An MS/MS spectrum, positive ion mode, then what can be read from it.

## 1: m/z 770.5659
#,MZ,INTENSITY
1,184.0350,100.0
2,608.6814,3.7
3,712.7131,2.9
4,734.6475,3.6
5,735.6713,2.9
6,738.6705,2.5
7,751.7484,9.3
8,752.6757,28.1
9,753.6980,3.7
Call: Ion formula probably C43H81NO8P+. It comes off at 1136 s.

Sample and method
Source given for the study: soil microbial community
Mass spectrometer: LTQ Orbitrap Velos Pro
Material: arid grassland soil
Method: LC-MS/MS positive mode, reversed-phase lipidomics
Time: 10 min after wet-up
Treatment: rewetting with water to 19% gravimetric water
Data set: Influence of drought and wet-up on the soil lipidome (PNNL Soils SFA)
Keywords: soil lipidomics, drought, wet-up
Accession: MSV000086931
